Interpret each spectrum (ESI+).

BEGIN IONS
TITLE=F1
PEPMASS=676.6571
252.2657 21
264.2681 263 C18H34N+
282.2787 33
292.2997 75 C20H38N+
640.6371 97 C44H82NO+ (2 H2O lost)
658.6450 999 C44H84NO2+ (H2O lost)
END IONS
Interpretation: Tentatively the lipid Cer 44:2;O2 (C44H85NO3, [M+H]+). (p = 0.99). Retention time: 533 s.

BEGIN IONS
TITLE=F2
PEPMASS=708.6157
59.0630 961
88.1128 63
264.2697 63 C18H34N+
409.3301 128 C25H45O4+
411.3458 724 C25H47O4+
435.3459 534 C27H47O4+
437.3616 84 C27H49O4+
463.3808 66 C29H51O4+
491.4106 55 C31H55O4+
547.4687 71 C35H63O4+ (C8H19NO2 lost)
575.5019 491 C37H67O4+ (C6H15NO2 lost)
609.6367 43
632.6300 286
650.6458 80
706.4302 50
708.6053 999 precursor
END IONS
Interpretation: Ion formula C43H82NO6+; adduct and structure open. (p = 0.97). Retention time: 533 s.

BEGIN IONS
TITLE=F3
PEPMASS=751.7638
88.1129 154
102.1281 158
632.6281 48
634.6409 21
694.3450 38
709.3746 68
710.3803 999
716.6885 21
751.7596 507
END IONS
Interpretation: Small ions: 102.1281 C6H16N+, 88.1129 C5H14N+. No confident formula. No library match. Retention time: 536 s.

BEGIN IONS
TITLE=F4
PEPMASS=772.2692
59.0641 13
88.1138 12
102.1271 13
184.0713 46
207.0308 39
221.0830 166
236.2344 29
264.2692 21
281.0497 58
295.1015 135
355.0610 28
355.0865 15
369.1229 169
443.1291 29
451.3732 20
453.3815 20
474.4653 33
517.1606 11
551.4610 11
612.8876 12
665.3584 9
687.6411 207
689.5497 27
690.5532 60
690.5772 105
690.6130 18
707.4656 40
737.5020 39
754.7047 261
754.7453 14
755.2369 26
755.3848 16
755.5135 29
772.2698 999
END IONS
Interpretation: Likely siloxane background ion. This scan alone may not settle the call. (p = 0.93). Retention time: 544 s.

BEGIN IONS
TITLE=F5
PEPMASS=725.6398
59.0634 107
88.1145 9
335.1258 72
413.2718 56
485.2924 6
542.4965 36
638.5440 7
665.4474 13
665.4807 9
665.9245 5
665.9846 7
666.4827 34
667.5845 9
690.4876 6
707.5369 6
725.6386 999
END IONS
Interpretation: Ion formula C43H85N2O6+; adduct and structure open. Another ion of the same compound would help confirm this. Retention time: 546 s.

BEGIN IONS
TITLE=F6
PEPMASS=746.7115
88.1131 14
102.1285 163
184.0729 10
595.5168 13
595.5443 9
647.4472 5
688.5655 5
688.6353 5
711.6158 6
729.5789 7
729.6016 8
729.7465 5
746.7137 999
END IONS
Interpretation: Small ions: 102.1285 C6H16N+, 88.1131 C5H14N+. No confident formula. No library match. Retention time: 548 s.

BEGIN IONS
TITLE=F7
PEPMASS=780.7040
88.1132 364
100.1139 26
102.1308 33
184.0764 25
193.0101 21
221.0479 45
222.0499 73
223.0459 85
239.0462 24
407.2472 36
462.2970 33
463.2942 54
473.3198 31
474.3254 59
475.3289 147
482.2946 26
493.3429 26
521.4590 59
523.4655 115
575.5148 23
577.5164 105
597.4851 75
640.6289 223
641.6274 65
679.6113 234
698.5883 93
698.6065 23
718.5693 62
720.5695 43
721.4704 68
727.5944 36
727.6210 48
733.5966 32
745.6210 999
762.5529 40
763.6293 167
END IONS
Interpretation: Ion formula C48H94NO6+; adduct and structure open. This scan alone may not settle the call. Retention time: 552 s.

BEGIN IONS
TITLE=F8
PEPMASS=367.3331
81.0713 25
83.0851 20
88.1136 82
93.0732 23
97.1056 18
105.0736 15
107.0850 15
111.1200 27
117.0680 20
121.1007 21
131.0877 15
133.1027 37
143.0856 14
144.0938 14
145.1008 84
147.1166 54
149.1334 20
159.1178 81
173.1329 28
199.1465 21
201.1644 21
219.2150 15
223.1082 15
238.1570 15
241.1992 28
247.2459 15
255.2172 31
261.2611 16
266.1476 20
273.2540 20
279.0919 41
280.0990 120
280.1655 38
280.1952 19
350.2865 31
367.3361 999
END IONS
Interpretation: Small ions: 159.1178 C12H15+, 149.1334 C11H17+, 147.1166 C11H15+, 145.1008 C11H13+, 143.0856 C11H11+, 121.1007 C9H13+, 107.0850 C8H11+, 83.0851 C6H11+. No confident formula. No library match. Retention time: 555 s.

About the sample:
Source: Homo sapiens
Study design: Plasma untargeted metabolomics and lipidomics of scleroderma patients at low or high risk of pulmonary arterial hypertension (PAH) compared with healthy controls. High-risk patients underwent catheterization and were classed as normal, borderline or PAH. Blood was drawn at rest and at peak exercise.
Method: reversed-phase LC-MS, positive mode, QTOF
Material: plasma
Treatment: rest
Clinical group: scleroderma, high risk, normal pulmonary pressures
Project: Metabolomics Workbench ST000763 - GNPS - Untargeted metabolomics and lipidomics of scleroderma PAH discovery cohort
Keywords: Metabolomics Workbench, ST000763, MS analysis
